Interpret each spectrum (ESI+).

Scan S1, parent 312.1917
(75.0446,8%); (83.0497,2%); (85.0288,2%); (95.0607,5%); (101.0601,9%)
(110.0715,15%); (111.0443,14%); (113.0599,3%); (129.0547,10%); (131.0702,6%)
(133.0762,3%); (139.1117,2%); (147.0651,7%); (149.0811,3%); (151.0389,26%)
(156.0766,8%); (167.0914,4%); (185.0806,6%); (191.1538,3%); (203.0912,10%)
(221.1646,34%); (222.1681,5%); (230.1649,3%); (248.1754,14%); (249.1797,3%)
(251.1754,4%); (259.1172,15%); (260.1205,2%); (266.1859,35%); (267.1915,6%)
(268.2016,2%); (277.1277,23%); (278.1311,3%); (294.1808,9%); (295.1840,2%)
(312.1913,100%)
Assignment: Likely formula C15H25N3O4 ([M+H]+, ion C15H26N3O4+). This scan alone may not settle the call. Retention 98 s.
Structure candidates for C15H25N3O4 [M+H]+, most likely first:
  CC(C)CCCC(O)CC(=O)NC(Cc1cnc[nH]1)C(=O)O (in silico) 7%
  3-hydroxynonanoyl histidine, CCCCCCC(O)CC(=O)NC(Cc1cnc[nH]1)C(=O)O (in silico) 4%
  CCCCCC(O)CCC(=O)NC(Cc1cnc[nH]1)C(=O)O (in silico) 3%
  none of these 86%
Peak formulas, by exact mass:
  m/z 75.0446 C3H7O2+
  m/z 83.0497 C5H7O+
  m/z 85.0288 C4H5O2+
  m/z 95.0607 C5H7N2+
  m/z 101.0601 C5H9O2+
  m/z 110.0715 C5H8N3+
  m/z 111.0443 C6H7O2+
  m/z 113.0599 C6H9O2+
  m/z 129.0547 C6H9O3+
  m/z 131.0702 C6H11O3+
  m/z 133.0762 C8H9N2+
  m/z 139.1117 C9H15O+
  m/z 147.0651 C6H11O4+
  m/z 149.0811 C6H13O4+
  m/z 151.0389 C8H7O3+
  m/z 156.0766 C6H10N3O2+
  m/z 185.0806 C9H13O4+
  m/z 191.1538 C12H19N2+
  m/z 221.1646 C13H21N2O+
  m/z 230.1649 C14H20N3+
  m/z 248.1754 C14H22N3O+
  m/z 251.1754 C14H23N2O2+
  m/z 266.1859 C14H24N3O2+
  m/z 268.2016 C14H26N3O2+
  m/z 294.1808 C15H24N3O3+
  m/z 312.1913 C15H26N3O4+ (precursor)

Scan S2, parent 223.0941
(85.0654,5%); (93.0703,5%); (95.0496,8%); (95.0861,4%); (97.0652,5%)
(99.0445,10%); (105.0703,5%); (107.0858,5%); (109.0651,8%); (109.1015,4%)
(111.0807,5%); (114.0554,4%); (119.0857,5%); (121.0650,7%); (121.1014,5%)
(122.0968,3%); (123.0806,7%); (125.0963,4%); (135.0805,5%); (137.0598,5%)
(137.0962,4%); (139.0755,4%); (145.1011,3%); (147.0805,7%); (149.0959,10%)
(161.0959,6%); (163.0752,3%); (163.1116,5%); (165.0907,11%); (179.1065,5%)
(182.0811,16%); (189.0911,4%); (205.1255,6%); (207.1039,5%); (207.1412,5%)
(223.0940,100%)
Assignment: Likely formula C10H16O4 ([M+Na]+, ion C10H16NaO4+). Retention 101 s.
Peak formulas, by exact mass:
  m/z 85.0654 C5H9O+
  m/z 93.0703 C7H9+
  m/z 95.0496 C6H7O+
  m/z 95.0861 C7H11+
  m/z 97.0652 C6H9O+
  m/z 99.0445 C5H7O2+
  m/z 105.0703 C8H9+
  m/z 107.0858 C8H11+
  m/z 109.0651 C7H9O+
  m/z 109.1015 C8H13+
  m/z 111.0807 C7H11O+
  m/z 119.0857 C9H11+
  m/z 121.0650 C8H9O+
  m/z 121.1014 C9H13+
  m/z 135.0805 C9H11O+
  m/z 137.0598 C8H9O2+
  m/z 137.0962 C9H13O+
  m/z 139.0755 C8H11O2+
  m/z 147.0805 C10H11O+
  m/z 149.0959 C10H13O+
  m/z 163.0752 C10H11O2+
  m/z 165.0907 C10H13O2+
  m/z 223.0940 C10H16NaO4+ (precursor)

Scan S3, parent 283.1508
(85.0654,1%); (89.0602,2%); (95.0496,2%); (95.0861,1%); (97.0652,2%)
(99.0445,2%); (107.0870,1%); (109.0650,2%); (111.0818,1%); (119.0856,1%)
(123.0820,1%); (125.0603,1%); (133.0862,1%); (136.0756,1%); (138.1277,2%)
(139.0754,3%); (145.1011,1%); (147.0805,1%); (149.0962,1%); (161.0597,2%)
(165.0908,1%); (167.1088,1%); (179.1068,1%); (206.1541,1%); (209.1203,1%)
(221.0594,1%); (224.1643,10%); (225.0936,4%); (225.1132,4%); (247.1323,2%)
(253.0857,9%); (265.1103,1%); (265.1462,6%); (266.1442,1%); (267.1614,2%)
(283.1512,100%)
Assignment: Tentative composition C13H24NaO5+. This scan alone may not settle the call. Retention 102 s.

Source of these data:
Listed for the study as a whole: Homo sapiens, environmental samples
Acquired on: Orbitrap (Q-Exactive)
Preparation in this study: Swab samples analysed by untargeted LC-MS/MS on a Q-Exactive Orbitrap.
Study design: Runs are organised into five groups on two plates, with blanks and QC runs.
Sample: material: swab
Repository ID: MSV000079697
